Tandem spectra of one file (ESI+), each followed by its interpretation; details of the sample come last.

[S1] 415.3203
strong (>30%): 159.117 [C12H15+] 397.310 [C27H41O2+ (H2O lost)] 415.321 [C27H43O3+ (precursor)]
medium (5-30%): 95.086 [C7H11+] 105.070 [C8H9+] 107.085 [C8H11+] 109.102 [C8H13+] 119.086 [C9H11+] 121.101 [C9H13+] 133.101 [C10H13+] 145.101 [C11H13+] 147.117 [C11H15+] 149.021 157.101 [C12H13+] 161.133 [C12H17+] 173.133 [C13H17+] 227.179 [C17H23+] 289.215 [C19H29O2+] 301.213 412.709
Annotation: Tentatively trihydroxycholestanoic acid, CC(CCCC(C)C1CCC2C3C(O)CC4CC(O)CCC4(C)C3CC(O)C12C)C(=O)O or a related isomer (C27H46O5, [M+H-2H2O]+). Eluted at 5.8 min.
Ranked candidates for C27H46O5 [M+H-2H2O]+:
  trihydroxycholestanoic acid, CC(CCCC(C)C1CCC2C3C(O)CC4CC(O)CCC4(C)C3CC(O)C12C)C(=O)O: 0.08
  CCC1C(O)C2C(CC(O)C3(C)C(C(C)CC(C)C(=O)O)CCC23)C2(C)CCC(O)CC12: 0.03
  none of these: 0.89

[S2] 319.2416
strong (>30%): 319.243 [C24H31+ (precursor)]
medium (5-30%): 57.051 81.070 [C6H9+] 95.085 [C7H11+] 99.024 103.863 117.070 [C9H9+] 145.101 [C11H13+] 209.133 [C16H17+] 263.180 [C20H23+ (C4H8 lost)]
Annotation: Tentative composition C24H31+. Another ion of the same compound would help confirm this. Eluted at 6.4 min.

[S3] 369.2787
strong (>30%): 369.279 [C25H37O2+ (precursor)]
medium (5-30%): 93.070 [C7H9+] 93.893 95.085 [C7H11+] 101.078 104.925 105.070 [C8H9+] 107.085 [C8H11+] 115.075 [C6H11O2+] 121.101 [C9H13+] 133.101 [C10H13+] 135.117 [C10H15+] 135.848 145.101 [C11H13+] 147.117 [C11H15+] 159.117 [C12H15+] 165.127 [C11H17O+] 213.163 [C16H21+] 257.134 309.260 329.191
weak (<5%): 87.099
Annotation: Likely formula C25H36O2 ([M+H]+, ion C25H37O2+). Eluted at 6.4 min.
Ranked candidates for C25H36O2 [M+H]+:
  Variecolin, C=C(C)C1CCC2(C)CCC3(C)CC4C(C)CC(=O)C4C(C=O)=CCC3C12: 0.32
  none of these: 0.68

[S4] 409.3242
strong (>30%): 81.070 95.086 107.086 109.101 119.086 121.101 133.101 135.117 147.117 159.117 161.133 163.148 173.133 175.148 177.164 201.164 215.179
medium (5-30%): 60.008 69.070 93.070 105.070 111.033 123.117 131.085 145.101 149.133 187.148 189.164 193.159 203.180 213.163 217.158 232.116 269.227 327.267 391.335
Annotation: Tentative formulas, best first: C24H45N2OS+ (score 0.14, explains 100%). Small ions: 173.133 C13H17+, 163.148 C12H19+, 161.133 C12H17+, 159.117 C12H15+, 149.133 C11H17+, 147.117 C11H15+, 145.101 C11H13+, 135.117 C10H15+, 133.101 C10H13+, 123.117 C9H15+, 121.101 C9H13+, 119.086 C9H11+, 109.101 C8H13+, 107.086 C8H11+, 105.070 C8H9+, 95.086 C7H11+, 93.070 C7H9+, 81.070 C6H9+, 69.070 C5H9+. Eluted at 6.6 min.

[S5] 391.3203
strong (>30%): 123.044 [C7H7O2+] 391.321 [C25H43O3+ (precursor)]
medium (5-30%): 67.055 [C5H7+] 83.086 [C6H11+] 95.085 [C7H11+] 109.101 [C8H13+] 113.955 126.022 137.060 [C8H9O2+] 163.076 [C10H11O2+]
Annotation: Tentative composition C25H43O3+. Eluted at 6.8 min.
Ranked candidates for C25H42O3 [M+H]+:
  1-(3,5-dihydroxyphenyl)nonadecan-2-one, CCCCCCCCCCCCCCCCCC(=O)Cc1cc(O)cc(O)c1: 0.13
  OCCCCCCCCC=CCCCCCCCCCc1cc(O)cc(O)c1 (in silico): 0.07
  2-[(Z,2S)-2-hydroxynonadec-14-enyl]benzene-1,4-diol, CCCCC=CCCCCCCCCCCCC(O)Cc1cc(O)ccc1O: 0.03
  none of these: 0.77

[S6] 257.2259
strong (>30%): 257.226 [C19H29+ (precursor)]
medium (5-30%): 95.086 [C7H11+] 133.101 [C10H13+] 147.117 [C11H15+] 149.132 [C11H17+] 173.133 [C13H17+ (C6H12 lost)] 187.147 201.164 [C15H21+ (C4H8 lost)]
weak (<5%): 53.963 69.070 [C5H9+] 81.070 [C6H9+] 93.070 [C7H9+] 105.070 [C8H9+] 109.101 [C8H13+] 110.861 119.085 [C9H11+] 120.139 121.101 [C9H13+] 135.117 [C10H15+] 145.101 [C11H13+] 161.133 [C12H17+ (C7H12 lost)] 163.149 [C12H19+ (C7H10 lost)] 217.922 239.181 252.255
Annotation: The ion is C19H29+. Eluted at 7.1 min.
Ranked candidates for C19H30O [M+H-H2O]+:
  Androstenol, CC12C=CCC1C1CCC3CC(O)CCC3(C)C1CC2: 0.25
  none of these: 0.75

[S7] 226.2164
strong (>30%): 90.977 184.207 [C12H26N+ (C2H2O lost)] 226.217 [C14H28NO+ (precursor)]
medium (5-30%): 60.045 [C2H6NO+] 69.070 [C5H9+] 83.086 [C6H11+] 97.101 [C7H13+] 99.882
weak (<5%): 60.912
Annotation: The ion is C14H28NO+. Eluted at 11.8 min.

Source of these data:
Organism or sample type: Mus musculus
MS platform: Q Exactive
Run details: treatment: vehicle (borate-buffered saline); social defeat: SHC; setting: normal light:dark cycle; latitude and longitude as deposited: 40.10 N, 107.25 W; strain: C57BL/6N; time: day -1; material: feces; method: C18 reverse phase, positive mode, Q Exactive
Title: ONR Primary - Stool
Keywords: GNPS, stool, sleep, metabolomics
MassIVE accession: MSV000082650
